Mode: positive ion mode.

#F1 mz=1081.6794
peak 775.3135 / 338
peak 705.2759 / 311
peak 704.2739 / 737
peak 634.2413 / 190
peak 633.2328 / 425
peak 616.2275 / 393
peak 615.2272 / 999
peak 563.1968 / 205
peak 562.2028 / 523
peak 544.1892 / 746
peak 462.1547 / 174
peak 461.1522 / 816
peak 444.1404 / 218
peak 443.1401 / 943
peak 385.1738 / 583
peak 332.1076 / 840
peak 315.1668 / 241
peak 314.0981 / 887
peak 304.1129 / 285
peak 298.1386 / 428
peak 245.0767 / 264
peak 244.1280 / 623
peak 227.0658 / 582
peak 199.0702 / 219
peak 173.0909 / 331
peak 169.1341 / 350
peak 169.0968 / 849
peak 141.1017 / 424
Small ions: 169.1341 C9H17N2O+. Retention 4.7 min.

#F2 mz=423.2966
peak 423.2981 / 999 <C22H39N4O4+ (precursor)>
peak 379.3052 / 96 <C21H39N4O2+ loss of CO2>
peak 242.1326 / 189
peak 241.1300 / 928 <C10H17N4O3+ loss of C12H22O>
peak 224.0988 / 170
peak 198.1432 / 53
peak 197.1386 / 267 <C9H17N4O+>
peak 180.1133 / 136 <C9H14N3O+>
peak 170.0925 / 597 <C7H12N3O2+>
peak 168.1076 / 52
peak 153.0628 / 200
peak 126.1030 / 86 <C6H12N3+>
peak 124.0901 / 80
peak 109.0753 / 135 <C6H9N2+>
[M+H]+ of C22H38N4O4; probably CCCCCCCCCCCC(=O)NCCC(=O)NC(Cc1cncn1C)C(=O)O or a near isomer. Likely class: Carboxylic acids and derivatives. Retention 5.5 min.
Chance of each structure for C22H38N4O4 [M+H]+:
  CCCCCCCCCCCC(=O)NCCC(=O)NC(Cc1cncn1C)C(=O)O, p=0.73
  not listed, p=0.27

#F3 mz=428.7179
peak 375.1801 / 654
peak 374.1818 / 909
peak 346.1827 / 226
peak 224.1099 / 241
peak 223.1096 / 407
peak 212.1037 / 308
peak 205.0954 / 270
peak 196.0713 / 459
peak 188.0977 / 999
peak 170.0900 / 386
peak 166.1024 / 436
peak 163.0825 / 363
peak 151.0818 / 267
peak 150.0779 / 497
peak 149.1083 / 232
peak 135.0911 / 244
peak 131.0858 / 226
Small ions: 135.0911 C8H11N2+, 131.0858 C10H11+. Retention 6.5 min.

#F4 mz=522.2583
peak 522.2562 / 108 <C25H42NNaO7P+ (precursor)>
peak 519.3297 / 65
peak 495.1859 / 161
peak 481.2285 / 29
peak 480.2191 / 304
peak 480.1554 / 31
peak 479.2174 / 999 <C23H37NaO7P+ loss of C2H5N>
peak 478.1710 / 68
peak 477.1780 / 282
peak 462.2058 / 50
peak 461.2045 / 161 <C23H35NaO6P+ loss of C2H7NO>
peak 400.2459 / 40
peak 399.2499 / 110
peak 381.2439 / 48
peak 359.2604 / 155
peak 342.1866 / 30
peak 341.1772 / 110
peak 228.9779 / 43
peak 195.0002 / 87
peak 185.0725 / 58
peak 184.0712 / 197
peak 176.9917 / 40 <C3H7NaO5P+>
peak 168.0786 / 38
peak 125.0002 / 32
peak 120.9666 / 38
peak 104.1062 / 116 <C5H14NO+>
Tentatively the lipid LPE 20:5 (C25H42NO7P, [M+Na]+). Retention 6.5 min.

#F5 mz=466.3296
peak 466.3314 / 549 <C23H49NO6P+ (precursor)>
peak 448.3264 / 50
peak 185.0767 / 98
peak 184.0736 / 999
peak 124.9980 / 210
peak 105.1126 / 80
peak 104.1071 / 748 <C5H14NO+>
peak 97.1023 / 55
peak 86.0976 / 210
Tentatively the lipid LPC O-15:1 (C23H48NO6P, [M+H]+). A better scan would help confirm this. Retention 6.6 min.

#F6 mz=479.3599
peak 479.3600 / 999 <C26H47N4O4+ (precursor)>
peak 435.3698 / 50 <C25H47N4O2+ loss of CO2>
peak 338.2802 / 50 <C19H36N3O2+ loss of C7H11NO2>
peak 337.2759 / 95 <C24H35N+•>
peak 311.2623 / 82
peak 242.1297 / 84
peak 241.1303 / 865 <C10H17N4O3+>
peak 239.2344 / 31
peak 224.1019 / 115 <C10H14N3O3+>
peak 212.0996 / 36
peak 198.1429 / 53
peak 197.1413 / 229
peak 184.0724 / 93
peak 180.1129 / 40 <C9H14N3O+>
peak 171.0958 / 49
peak 170.0919 / 393 <C7H12N3O2+>
peak 168.1149 / 81
peak 153.0652 / 55 <C7H9N2O2+>
peak 126.1014 / 152
peak 109.0967 / 29
peak 109.0755 / 129 <C6H9N2+>
peak 98.9854 / 33
[M+H]+ of C26H46N4O4; probably CCCCCCCCCCCCCCCC(=O)NCCC(=O)NC(Cc1cncn1C)C(=O)O or a near isomer. Likely class: Carboxylic acids and derivatives. Retention 6.7 min.
Chance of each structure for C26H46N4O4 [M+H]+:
  CCCCCCCCCCCCCCCC(=O)NCCC(=O)NC(Cc1cncn1C)C(=O)O, p=0.76
  not listed, p=0.24

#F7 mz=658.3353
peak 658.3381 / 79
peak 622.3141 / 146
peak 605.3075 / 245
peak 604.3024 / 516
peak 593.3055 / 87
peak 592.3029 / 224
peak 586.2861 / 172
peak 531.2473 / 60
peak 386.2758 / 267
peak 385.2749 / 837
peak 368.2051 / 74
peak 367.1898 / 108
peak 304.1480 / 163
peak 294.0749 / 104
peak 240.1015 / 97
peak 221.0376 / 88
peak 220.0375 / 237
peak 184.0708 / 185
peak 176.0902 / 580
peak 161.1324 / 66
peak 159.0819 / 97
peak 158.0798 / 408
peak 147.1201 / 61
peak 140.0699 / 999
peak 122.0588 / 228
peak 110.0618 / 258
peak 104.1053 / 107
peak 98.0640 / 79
Mass differences fit 2 H2O to 622.3141, 3 H2O to 604.3024. Small ions: 161.1324 C12H17+. Retention 6.8 min.

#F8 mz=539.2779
peak 503.1894 / 93
peak 386.2751 / 83
peak 385.2750 / 214 <C25H37O3+ loss of C3H7O5P>
peak 311.2367 / 248 <C22H31O+>
peak 293.2253 / 146
peak 227.1792 / 79 <C17H23+>
peak 213.1648 / 96 <C16H21+>
peak 211.1490 / 93 <C16H19+>
peak 199.1477 / 114 <C15H19+>
peak 187.1466 / 113
peak 185.1317 / 115 <C14H17+>
peak 184.0723 / 103
peak 173.1330 / 126 <C13H17+>
peak 171.1155 / 157
peak 169.1027 / 104
peak 159.1157 / 132 <C12H15+>
peak 157.1013 / 127 <C12H13+>
peak 155.0103 / 999 <C3H8O5P+>
peak 145.1015 / 185 <C11H13+>
peak 143.0859 / 169 <C11H11+>
peak 133.1009 / 142 <C10H13+>
peak 131.0846 / 260 <C10H11+>
peak 129.0698 / 114 <C10H9+>
peak 119.0853 / 136 <C9H11+>
peak 105.0712 / 105
peak 104.1082 / 89
peak 98.9848 / 230 <H4O4P+>
peak 91.0551 / 79 <C7H7+>
Tentatively the lipid LPG 22:6 (C28H45O9P, [M+H-H2O]+). This ion alone may not settle the call. Retention 6.9 min.

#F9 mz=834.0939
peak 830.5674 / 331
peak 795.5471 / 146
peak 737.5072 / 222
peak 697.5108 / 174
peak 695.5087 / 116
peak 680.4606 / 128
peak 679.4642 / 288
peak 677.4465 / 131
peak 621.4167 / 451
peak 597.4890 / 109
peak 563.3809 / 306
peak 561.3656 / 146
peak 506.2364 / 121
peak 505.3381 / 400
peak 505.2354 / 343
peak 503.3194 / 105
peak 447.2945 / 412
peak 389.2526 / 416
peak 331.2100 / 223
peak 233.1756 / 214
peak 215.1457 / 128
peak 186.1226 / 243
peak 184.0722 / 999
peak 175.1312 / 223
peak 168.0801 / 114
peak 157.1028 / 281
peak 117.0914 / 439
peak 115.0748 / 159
Small ions: 117.0914 C6H13O2+. Retention 10.6 min.

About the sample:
Source given for the study: food metagenome
MS platform: maXis
Method: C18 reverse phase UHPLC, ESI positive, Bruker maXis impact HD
Material: Smelt_raw
Setting: solid material, frozen
Extract: ethanol-water (19:1)
Study: GFOP - Food - Beverage - Data set 1
